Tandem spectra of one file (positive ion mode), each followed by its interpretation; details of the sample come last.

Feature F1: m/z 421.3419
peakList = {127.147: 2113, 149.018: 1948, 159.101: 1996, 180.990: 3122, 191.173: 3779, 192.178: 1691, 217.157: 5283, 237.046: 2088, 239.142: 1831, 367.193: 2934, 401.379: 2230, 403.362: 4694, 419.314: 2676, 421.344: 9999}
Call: Tentative composition C30H45O+. A better scan would help confirm this. Some main peaks are unassigned, so the spectrum may be mixed. RT 8.7 min.

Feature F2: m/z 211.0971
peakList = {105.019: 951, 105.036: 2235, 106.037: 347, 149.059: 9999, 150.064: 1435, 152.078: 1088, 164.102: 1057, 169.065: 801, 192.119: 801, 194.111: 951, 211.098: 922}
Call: Likely 2-(2-Hydroxyethoxy)ethyl benzoate, O=C(OCCOCCO)c1ccccc1 (C11H14O4, [M+H]+). Likely class: Benzene and substituted derivatives. A better scan would help confirm this. Estimated probability 0.77. RT 8.7 min.
Chance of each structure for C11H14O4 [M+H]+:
2-(2-Hydroxyethoxy)ethyl benzoate, O=C(OCCOCCO)c1ccccc1, p=0.77
something else, p=0.23
Peak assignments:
m/z 105.019 C3H5O4+
m/z 149.059 C9H9O2+ (*CCOC(=O)c1ccccc1)
m/z 211.098 precursor

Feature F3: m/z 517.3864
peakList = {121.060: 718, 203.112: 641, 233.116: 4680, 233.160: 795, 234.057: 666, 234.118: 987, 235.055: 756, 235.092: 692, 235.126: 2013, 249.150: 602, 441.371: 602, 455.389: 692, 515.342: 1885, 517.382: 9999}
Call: Ion formula C30H54NaO5+; adduct and structure open. A better scan would help confirm this. RT 8.8 min.

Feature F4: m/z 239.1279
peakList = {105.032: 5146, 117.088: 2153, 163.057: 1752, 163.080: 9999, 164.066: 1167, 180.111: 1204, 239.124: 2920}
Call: Ion formula C13H19O4+; adduct and structure open. A better scan would help confirm this. Some main peaks are unassigned, so the spectrum may be mixed. RT 8.8 min.

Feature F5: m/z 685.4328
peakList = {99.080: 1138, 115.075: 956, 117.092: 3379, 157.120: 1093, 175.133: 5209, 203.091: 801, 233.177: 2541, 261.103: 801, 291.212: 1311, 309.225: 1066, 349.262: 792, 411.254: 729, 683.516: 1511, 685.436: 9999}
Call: Tentative composition C42H63NaO4P+. Another ion of the same compound would help confirm this. RT 8.7 min.

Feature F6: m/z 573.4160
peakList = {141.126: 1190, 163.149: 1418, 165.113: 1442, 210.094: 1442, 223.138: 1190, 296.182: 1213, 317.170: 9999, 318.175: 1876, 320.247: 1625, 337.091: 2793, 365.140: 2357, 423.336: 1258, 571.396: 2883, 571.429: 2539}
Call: Tentative composition C33H58NaO6+. A better scan would help confirm this. RT 8.7 min.

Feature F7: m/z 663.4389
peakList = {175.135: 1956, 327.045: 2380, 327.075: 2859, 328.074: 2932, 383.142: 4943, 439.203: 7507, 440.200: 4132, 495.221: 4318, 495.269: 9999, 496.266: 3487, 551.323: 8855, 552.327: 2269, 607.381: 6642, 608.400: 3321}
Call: Mass differences fit C4H8 to 607.381. RT 8.7 min.

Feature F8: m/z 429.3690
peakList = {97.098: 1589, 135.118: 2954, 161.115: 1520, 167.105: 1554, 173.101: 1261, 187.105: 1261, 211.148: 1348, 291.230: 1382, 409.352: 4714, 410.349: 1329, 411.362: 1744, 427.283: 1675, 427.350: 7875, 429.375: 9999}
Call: Tentative composition C29H49O2+. A better scan would help confirm this. Some main peaks are unassigned, so the spectrum may be mixed. RT 8.7 min.

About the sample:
Species: Homo sapiens
Mass spectrometer: maXis
Extract: 80% methanol
Method: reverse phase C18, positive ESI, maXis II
Treatment: decomposition of donor body outdoors
Material: skin swab
Clinical group: deceased
Study: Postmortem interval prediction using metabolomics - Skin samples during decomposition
